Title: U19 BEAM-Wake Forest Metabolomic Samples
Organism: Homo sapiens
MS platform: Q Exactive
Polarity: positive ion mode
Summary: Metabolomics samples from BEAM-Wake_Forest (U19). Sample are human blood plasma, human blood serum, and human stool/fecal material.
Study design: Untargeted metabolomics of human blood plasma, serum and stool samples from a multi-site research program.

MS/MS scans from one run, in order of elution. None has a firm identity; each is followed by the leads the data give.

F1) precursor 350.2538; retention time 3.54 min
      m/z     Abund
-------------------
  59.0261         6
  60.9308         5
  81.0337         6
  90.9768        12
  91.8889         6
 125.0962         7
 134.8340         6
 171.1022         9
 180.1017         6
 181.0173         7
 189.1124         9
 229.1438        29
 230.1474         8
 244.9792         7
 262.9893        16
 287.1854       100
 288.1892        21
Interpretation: Best ion formula, uncertain: C17H36NO6+.
Fragment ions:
m/z 287.1854 C15H27O5+
m/z 189.1124 C9H17O4+
m/z 180.1017 C10H14NO2+
m/z 171.1022 C9H15O3+
m/z 125.0962 C8H13O+
m/z 81.0337 C5H5O+

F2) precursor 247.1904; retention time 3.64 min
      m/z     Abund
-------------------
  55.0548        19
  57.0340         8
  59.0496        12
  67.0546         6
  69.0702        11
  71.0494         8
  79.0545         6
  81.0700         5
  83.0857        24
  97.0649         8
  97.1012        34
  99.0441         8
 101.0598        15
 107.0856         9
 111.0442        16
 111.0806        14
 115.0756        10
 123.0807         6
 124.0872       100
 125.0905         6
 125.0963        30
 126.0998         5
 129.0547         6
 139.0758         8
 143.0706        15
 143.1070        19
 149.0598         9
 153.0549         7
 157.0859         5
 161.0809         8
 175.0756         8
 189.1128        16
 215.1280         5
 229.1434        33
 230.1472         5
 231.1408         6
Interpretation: Ion C13H27O4+, likely [M+H]+ of C13H26O4; structure open. Likely class: Fatty Acyls.
Ranked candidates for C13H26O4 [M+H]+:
0.13 5-hydroxypentyl 8-hydroxyoctanoate, O=C(CCCCCCCO)OCCCCCO
0.03 CC(C)(CO)COC(=O)CCCCCCCO (in silico)
0.84 something else
Fragment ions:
m/z 189.1128 C9H17O4+
m/z 161.0809 C7H13O4+
m/z 143.1070 C8H15O2+
m/z 129.0547 C6H9O3+
m/z 125.0963 C8H13O+
m/z 123.0807 C8H11O+
m/z 115.0756 C6H11O2+
m/z 111.0806 C7H11O+
m/z 111.0442 C6H7O2+
m/z 107.0856 C8H11+
m/z 101.0598 C5H9O2+
m/z 99.0441 C5H7O2+
m/z 97.1012 C7H13+
m/z 97.0649 C6H9O+
m/z 83.0857 C6H11+
m/z 81.0700 C6H9+
m/z 79.0545 C6H7+
m/z 71.0494 C4H7O+
m/z 69.0702 C5H9+
m/z 67.0546 C5H7+
m/z 59.0496 C3H7O+
m/z 57.0340 C3H5O+
m/z 55.0548 C4H7+

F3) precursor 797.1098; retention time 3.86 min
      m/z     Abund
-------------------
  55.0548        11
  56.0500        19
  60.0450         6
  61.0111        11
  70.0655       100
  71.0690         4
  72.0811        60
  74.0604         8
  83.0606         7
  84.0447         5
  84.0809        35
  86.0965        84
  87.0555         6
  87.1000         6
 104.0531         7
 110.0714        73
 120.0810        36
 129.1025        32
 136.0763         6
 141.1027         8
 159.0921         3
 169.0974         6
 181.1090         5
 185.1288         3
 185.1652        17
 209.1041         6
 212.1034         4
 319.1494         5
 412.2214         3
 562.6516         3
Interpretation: By mass alone: 169.0974 C8H13N2O2+, 141.1027 C7H13N2O+, 136.0763 C8H10NO+, 129.1025 C6H13N2O+, 120.0810 C8H10N+, 110.0714 C5H8N3+, 87.0555 C3H7N2O+, 86.0965 C5H12N+, 84.0809 C5H10N+, 83.0606 C4H7N2+, 74.0604 C3H8NO+, 72.0811 C4H10N+, 70.0655 C4H8N+, 56.0500 C3H6N+, 55.0548 C4H7+. Possible markers: 120.0810 (phenylalanine immonium), 110.0714 (histidine immonium), 86.0965 (leucine or isoleucine immonium).

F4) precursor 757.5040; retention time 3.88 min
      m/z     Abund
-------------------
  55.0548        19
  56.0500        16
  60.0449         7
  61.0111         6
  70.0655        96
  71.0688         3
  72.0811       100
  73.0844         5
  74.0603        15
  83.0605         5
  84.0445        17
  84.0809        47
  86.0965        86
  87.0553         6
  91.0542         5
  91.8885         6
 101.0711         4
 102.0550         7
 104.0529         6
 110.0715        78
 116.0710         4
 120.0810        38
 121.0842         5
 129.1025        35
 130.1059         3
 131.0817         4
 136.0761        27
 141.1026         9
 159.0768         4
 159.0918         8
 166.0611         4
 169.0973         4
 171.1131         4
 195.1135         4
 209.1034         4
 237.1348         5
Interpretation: By mass alone: 159.0918 C10H11N2+, 141.1026 C7H13N2O+, 136.0761 C8H10NO+, 129.1025 C6H13N2O+, 120.0810 C8H10N+, 110.0715 C5H8N3+, 102.0550 C4H8NO2+, 87.0553 C3H7N2O+, 86.0965 C5H12N+, 84.0809 C5H10N+, 84.0445 C4H6NO+, 83.0605 C4H7N2+, 74.0603 C3H8NO+, 72.0811 C4H10N+, 70.0655 C4H8N+, 60.0449 C2H6NO+, 56.0500 C3H6N+, 55.0548 C4H7+. Possible markers: 136.0761 (tyrosine immonium), 120.0810 (phenylalanine immonium), 110.0715 (histidine immonium).

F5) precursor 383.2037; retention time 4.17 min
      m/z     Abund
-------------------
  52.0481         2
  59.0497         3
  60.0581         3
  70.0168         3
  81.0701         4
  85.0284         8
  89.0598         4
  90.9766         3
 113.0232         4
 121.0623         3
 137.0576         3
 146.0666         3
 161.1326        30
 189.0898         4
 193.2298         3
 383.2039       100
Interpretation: Best ion formula, uncertain: C18H32NaO7+. Another ion of the same compound would help confirm this.
Fragment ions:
m/z 383.2039 C18H32NaO7+ (precursor)
m/z 189.0898 C10H14NaO2+
m/z 161.1326 C12H17+
m/z 137.0576 C6H10NaO2+
m/z 121.0623 C6H10NaO+
m/z 113.0232 C5H5O3+
m/z 89.0598 C4H9O2+
m/z 85.0284 C4H5O2+
m/z 81.0701 C6H9+
m/z 59.0497 C3H7O+

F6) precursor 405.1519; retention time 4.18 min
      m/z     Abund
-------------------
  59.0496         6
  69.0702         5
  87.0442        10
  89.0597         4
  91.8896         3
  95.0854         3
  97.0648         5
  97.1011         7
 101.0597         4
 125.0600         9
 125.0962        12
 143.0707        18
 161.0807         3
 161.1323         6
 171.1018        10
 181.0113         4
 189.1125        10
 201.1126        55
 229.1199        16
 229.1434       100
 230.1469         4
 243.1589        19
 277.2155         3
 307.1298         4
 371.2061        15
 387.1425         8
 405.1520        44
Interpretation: Ion C19H26NaO8+, likely [M+Na]+ of C19H26O8; structure open. Likely class: Organooxygen compounds. A better scan would help confirm this.
Ranked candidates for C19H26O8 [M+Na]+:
0.39 CC(C)Cc1ccc(C(C)C(=O)OC2OC(C(=O)O)C(O)C(O)C2O)cc1
0.61 something else
Fragment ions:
m/z 405.1520 C19H26NaO8+ (precursor)
m/z 387.1425 C19H24NaO7+
m/z 243.1589 C13H23O4+
m/z 229.1434 C12H21O4+
m/z 229.1199 C13H18NaO2+
m/z 201.1126 C10H17O4+
m/z 189.1125 C9H17O4+
m/z 171.1018 C9H15O3+
m/z 161.1323 C12H17+
m/z 143.0707 C7H11O3+
m/z 125.0962 C8H13O+
m/z 125.0600 C7H9O2+
m/z 97.1011 C7H13+
m/z 97.0648 C6H9O+
m/z 87.0442 C4H7O2+
m/z 69.0702 C5H9+
m/z 59.0496 C3H7O+

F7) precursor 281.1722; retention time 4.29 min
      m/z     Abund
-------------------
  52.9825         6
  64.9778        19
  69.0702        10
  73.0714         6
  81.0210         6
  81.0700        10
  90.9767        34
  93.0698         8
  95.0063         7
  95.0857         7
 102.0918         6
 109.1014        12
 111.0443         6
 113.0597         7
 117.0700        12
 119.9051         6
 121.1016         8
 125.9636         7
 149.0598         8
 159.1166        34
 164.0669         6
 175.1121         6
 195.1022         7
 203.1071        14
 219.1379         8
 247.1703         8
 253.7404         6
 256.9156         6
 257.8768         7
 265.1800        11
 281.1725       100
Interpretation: Best ion formula, uncertain: C14H26NaO4+.

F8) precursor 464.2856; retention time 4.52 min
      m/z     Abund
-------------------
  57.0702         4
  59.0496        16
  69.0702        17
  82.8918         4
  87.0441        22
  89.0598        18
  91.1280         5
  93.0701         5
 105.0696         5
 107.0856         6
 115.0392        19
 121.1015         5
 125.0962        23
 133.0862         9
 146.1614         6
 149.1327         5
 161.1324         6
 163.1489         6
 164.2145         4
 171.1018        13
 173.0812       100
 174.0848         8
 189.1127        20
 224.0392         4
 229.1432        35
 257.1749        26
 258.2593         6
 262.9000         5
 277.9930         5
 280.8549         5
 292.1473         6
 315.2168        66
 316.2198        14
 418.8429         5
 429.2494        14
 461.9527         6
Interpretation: Best ion formula, uncertain: C22H42NO9+.
Fragment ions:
m/z 429.2494 C22H37O8+
m/z 315.2168 C17H31O5+
m/z 257.1749 C14H25O4+
m/z 229.1432 C12H21O4+
m/z 189.1127 C9H17O4+
m/z 173.0812 C8H13O4+
m/z 171.1018 C9H15O3+
m/z 163.1489 C12H19+
m/z 161.1324 C12H17+
m/z 149.1327 C11H17+
m/z 133.0862 C6H13O3+
m/z 125.0962 C8H13O+
m/z 121.1015 C9H13+
m/z 115.0392 C5H7O3+
m/z 107.0856 C8H11+
m/z 105.0696 C8H9+
m/z 93.0701 C7H9+
m/z 89.0598 C4H9O2+
m/z 87.0441 C4H7O2+
m/z 69.0702 C5H9+
m/z 59.0496 C3H7O+
m/z 57.0702 C4H9+

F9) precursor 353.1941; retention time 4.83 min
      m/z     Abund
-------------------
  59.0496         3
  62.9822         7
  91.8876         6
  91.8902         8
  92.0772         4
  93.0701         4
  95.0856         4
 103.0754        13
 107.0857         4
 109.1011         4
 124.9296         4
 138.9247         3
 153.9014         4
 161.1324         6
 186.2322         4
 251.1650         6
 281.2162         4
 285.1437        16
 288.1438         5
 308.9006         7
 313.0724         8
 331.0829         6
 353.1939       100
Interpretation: By mass alone: 161.1324 C12H17+, 109.1011 C8H13+, 107.0857 C8H11+, 103.0754 C5H11O2+, 95.0856 C7H11+, 93.0701 C7H9+, 59.0496 C3H7O+.

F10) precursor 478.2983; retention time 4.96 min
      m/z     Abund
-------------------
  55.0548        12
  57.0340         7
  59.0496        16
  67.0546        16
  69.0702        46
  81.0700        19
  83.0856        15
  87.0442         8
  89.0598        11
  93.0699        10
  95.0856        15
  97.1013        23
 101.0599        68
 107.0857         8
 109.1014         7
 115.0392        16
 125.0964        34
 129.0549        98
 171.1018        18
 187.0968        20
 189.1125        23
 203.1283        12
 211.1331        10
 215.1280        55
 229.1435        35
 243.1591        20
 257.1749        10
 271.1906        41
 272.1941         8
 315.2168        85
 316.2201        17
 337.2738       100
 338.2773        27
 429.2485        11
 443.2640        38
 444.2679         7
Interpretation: By mass alone: 171.1018 C9H15O3+, 129.0549 C6H9O3+, 125.0964 C8H13O+, 115.0392 C5H7O3+, 109.1014 C8H13+, 107.0857 C8H11+, 101.0599 C5H9O2+, 97.1013 C7H13+, 95.0856 C7H11+, 93.0699 C7H9+, 89.0598 C4H9O2+, 87.0442 C4H7O2+, 83.0856 C6H11+, 81.0700 C6H9+, 69.0702 C5H9+, 67.0546 C5H7+, 59.0496 C3H7O+, 57.0340 C3H5O+, 55.0548 C4H7+.

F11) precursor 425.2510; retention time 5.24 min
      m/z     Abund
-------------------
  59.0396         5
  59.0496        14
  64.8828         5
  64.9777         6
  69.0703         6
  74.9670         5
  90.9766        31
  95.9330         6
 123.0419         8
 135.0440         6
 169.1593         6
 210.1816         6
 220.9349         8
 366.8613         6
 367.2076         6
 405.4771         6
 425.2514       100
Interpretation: By mass alone: 169.1593 C11H21O+, 69.0703 C5H9+, 59.0496 C3H7O+.

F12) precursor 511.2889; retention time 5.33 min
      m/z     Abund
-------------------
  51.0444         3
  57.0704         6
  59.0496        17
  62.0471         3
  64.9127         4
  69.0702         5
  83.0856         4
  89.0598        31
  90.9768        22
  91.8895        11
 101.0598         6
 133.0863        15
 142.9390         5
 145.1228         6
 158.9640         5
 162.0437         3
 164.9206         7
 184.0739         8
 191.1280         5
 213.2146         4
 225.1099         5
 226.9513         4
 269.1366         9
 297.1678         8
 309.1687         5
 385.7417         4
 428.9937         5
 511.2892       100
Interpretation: Best ion formula, uncertain: C25H44NaO9+. Another ion of the same compound would help confirm this.
Fragment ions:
m/z 511.2892 C25H44NaO9+ (precursor)
m/z 297.1678 C14H26NaO5+
m/z 269.1366 C12H22NaO5+
m/z 225.1099 C10H18NaO4+
m/z 191.1280 C9H19O4+
m/z 184.0739 C9H12O4+•
m/z 145.1228 C8H17O2+
m/z 133.0863 C6H13O3+
m/z 101.0598 C5H9O2+
m/z 89.0598 C4H9O2+
m/z 83.0856 C6H11+
m/z 69.0702 C5H9+
m/z 59.0496 C3H7O+
m/z 57.0704 C4H9+

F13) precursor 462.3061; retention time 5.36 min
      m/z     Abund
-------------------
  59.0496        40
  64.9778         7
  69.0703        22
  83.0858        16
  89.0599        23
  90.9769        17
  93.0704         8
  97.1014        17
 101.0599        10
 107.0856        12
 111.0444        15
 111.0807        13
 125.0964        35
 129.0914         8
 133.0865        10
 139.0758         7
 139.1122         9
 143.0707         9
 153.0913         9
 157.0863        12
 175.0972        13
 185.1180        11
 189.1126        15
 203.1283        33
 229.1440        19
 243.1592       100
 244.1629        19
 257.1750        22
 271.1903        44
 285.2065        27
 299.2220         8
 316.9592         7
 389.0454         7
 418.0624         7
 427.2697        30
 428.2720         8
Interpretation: Best ion formula, uncertain: C23H44NO8+.
Fragment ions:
m/z 427.2697 C23H39O7+
m/z 299.2220 C17H31O4+
m/z 285.2065 C16H29O4+
m/z 271.1903 C15H27O4+
m/z 257.1750 C14H25O4+
m/z 243.1592 C13H23O4+
m/z 229.1440 C12H21O4+
m/z 203.1283 C10H19O4+
m/z 189.1126 C9H17O4+
m/z 185.1180 C10H17O3+
m/z 175.0972 C8H15O4+
m/z 157.0863 C8H13O3+
m/z 153.0913 C9H13O2+
m/z 143.0707 C7H11O3+
m/z 139.1122 C9H15O+
m/z 139.0758 C8H11O2+
m/z 133.0865 C6H13O3+
m/z 129.0914 C7H13O2+
m/z 125.0964 C8H13O+
m/z 111.0807 C7H11O+
m/z 111.0444 C6H7O2+
m/z 107.0856 C8H11+
m/z 101.0599 C5H9O2+
m/z 97.1014 C7H13+
m/z 93.0704 C7H9+
m/z 89.0599 C4H9O2+
m/z 83.0858 C6H11+
m/z 69.0703 C5H9+
m/z 59.0496 C3H7O+

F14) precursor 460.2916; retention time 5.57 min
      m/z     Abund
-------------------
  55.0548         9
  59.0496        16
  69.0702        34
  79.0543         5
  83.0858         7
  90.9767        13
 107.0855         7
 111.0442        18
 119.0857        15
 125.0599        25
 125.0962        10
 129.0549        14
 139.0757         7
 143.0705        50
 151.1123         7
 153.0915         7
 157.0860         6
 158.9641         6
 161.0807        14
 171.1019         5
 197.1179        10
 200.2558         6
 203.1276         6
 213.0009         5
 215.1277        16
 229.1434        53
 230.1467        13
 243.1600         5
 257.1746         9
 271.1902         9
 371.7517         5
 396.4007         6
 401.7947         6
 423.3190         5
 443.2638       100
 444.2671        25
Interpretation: Ion C23H42NO8+, likely [M+NH4]+ of C23H38O8; structure open.
Fragment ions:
m/z 443.2638 C23H39O8+
m/z 271.1902 C15H27O4+
m/z 257.1746 C14H25O4+
m/z 243.1600 C13H23O4+
m/z 229.1434 C12H21O4+
m/z 215.1277 C11H19O4+
m/z 203.1276 C10H19O4+
m/z 197.1179 C11H17O3+
m/z 171.1019 C9H15O3+
m/z 161.0807 C7H13O4+
m/z 157.0860 C8H13O3+
m/z 153.0915 C9H13O2+
m/z 151.1123 C10H15O+
m/z 143.0705 C7H11O3+
m/z 139.0757 C8H11O2+
m/z 129.0549 C6H9O3+
m/z 125.0962 C8H13O+
m/z 125.0599 C7H9O2+
m/z 119.0857 C9H11+
m/z 111.0442 C6H7O2+
m/z 107.0855 C8H11+
m/z 83.0858 C6H11+
m/z 79.0543 C6H7+
m/z 69.0702 C5H9+
m/z 59.0496 C3H7O+
m/z 55.0548 C4H7+

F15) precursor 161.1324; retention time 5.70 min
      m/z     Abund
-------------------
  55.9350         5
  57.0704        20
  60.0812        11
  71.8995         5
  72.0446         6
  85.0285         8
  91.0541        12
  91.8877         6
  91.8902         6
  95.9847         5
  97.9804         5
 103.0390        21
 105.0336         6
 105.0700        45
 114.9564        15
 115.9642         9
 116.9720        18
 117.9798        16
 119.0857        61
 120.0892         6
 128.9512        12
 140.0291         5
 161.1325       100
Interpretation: Best ion formula, uncertain: C12H17+.
Fragment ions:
m/z 161.1325 C12H17+ (precursor)
m/z 119.0857 C9H11+
m/z 105.0700 C8H9+
m/z 91.0541 C7H7+
m/z 57.0704 C4H9+

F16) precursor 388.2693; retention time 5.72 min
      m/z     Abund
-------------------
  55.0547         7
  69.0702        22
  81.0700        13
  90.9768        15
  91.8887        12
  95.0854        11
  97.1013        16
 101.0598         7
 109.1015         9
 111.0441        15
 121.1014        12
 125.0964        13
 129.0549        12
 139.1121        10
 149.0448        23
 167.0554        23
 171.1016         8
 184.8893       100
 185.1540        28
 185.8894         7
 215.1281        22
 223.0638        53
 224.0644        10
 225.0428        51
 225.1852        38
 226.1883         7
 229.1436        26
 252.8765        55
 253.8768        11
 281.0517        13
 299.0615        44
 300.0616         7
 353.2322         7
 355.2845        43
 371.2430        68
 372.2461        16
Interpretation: Neutral losses: NH3 to 371.2430. By mass alone: 171.1016 C9H15O3+, 149.0448 C5H9O5+, 139.1121 C9H15O+, 129.0549 C6H9O3+, 125.0964 C8H13O+, 121.1014 C9H13+, 111.0441 C6H7O2+, 109.1015 C8H13+, 101.0598 C5H9O2+, 97.1013 C7H13+, 95.0854 C7H11+, 81.0700 C6H9+, 69.0702 C5H9+, 55.0547 C4H7+.
